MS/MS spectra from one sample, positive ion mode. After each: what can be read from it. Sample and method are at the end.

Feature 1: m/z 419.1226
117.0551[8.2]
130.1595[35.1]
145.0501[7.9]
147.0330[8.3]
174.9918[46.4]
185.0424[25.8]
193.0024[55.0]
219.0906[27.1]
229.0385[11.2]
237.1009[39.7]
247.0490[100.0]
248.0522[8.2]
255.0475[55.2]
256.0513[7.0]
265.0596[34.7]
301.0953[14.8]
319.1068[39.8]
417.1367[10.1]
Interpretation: Peaks explained: 319.1068 C14H16ClN6O+, 265.0596 C10H10ClN6O+, 229.0385 C9H10ClN2O3+, 174.9918 C5H4ClN2O3+, 147.0330 C5H8ClN2O+, 117.0551 C5H9O3+. Ion formula probably C18H20ClN6O4+. Eluted at 2.4 min.

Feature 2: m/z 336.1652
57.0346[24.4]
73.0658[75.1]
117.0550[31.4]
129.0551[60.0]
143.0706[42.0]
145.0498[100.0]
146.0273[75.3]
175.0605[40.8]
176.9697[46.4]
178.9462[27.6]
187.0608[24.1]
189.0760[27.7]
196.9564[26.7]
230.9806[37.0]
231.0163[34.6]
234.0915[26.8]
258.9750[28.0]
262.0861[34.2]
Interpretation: Ion formula probably C14H26NO8+. Eluted at 2.4 min.

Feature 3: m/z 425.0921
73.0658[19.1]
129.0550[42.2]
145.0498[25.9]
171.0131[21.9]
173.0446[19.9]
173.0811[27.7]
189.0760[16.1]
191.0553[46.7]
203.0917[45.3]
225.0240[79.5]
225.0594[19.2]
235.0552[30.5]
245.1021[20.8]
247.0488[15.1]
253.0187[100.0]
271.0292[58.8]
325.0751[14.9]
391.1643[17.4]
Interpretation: Small ions: 73.0658 C4H9O+. Eluted at 2.4 min.

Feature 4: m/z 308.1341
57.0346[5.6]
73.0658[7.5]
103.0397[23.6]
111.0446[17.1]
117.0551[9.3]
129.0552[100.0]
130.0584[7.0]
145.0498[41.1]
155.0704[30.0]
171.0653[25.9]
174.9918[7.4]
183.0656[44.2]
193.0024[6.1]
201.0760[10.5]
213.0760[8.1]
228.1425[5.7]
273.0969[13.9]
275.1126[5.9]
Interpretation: Neutral losses: H2O + NH3 to 273.0969. C12H22NO8+; most likely C12H18O8 as [M+NH4]+. No structure assigned. Eluted at 2.4 min.

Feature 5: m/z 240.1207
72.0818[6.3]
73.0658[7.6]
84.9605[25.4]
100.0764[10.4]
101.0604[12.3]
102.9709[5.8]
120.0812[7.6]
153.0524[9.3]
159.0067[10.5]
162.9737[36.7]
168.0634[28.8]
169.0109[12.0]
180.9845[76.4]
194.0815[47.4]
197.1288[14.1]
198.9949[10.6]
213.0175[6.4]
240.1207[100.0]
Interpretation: Ion formula probably C10H19NNaO4+. This ion alone may not settle the call. Some main peaks are unassigned, so the spectrum may be mixed. Eluted at 2.5 min.

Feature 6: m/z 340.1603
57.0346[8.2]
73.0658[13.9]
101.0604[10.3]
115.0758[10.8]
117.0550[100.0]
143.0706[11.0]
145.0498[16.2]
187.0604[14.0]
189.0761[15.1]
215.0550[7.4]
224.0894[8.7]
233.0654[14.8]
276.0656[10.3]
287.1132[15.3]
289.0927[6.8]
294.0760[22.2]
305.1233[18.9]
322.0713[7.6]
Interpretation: Neutral losses: H2O + NH3 to 305.1233. Ion formula probably C13H26NO9+. This ion alone may not settle the call. Eluted at 2.5 min.

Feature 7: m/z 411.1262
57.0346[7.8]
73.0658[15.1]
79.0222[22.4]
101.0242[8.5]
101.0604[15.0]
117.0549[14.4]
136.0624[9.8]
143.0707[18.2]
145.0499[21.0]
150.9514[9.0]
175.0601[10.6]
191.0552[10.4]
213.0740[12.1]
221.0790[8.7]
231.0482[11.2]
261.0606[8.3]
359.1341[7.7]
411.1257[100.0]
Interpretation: Small ions: 117.0549 C5H9O3+, 101.0604 C5H9O2+, 101.0242 C4H5O3+, 73.0658 C4H9O+, 57.0346 C3H5O+. Eluted at 2.5 min.

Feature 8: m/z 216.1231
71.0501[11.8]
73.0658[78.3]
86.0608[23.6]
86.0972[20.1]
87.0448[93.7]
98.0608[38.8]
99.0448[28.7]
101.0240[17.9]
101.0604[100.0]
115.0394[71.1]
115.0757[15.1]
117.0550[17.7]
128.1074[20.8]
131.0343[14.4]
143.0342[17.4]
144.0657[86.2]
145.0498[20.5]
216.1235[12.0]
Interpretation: Ion formula probably C10H18NO4+. This spectrum alone may not be enough to confirm it. Eluted at 2.5 min.

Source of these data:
Source: Fusarium fujikuroi
Acquired on: Q Exactive
Study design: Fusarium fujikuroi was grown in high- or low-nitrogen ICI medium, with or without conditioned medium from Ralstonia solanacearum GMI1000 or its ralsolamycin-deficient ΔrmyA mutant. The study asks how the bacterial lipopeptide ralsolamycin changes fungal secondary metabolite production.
Material: culture extract
Treatment: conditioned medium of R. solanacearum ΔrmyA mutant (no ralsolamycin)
Medium: high-nitrogen ICI medium (60 mM NH4NO3)
Project: Fusarium
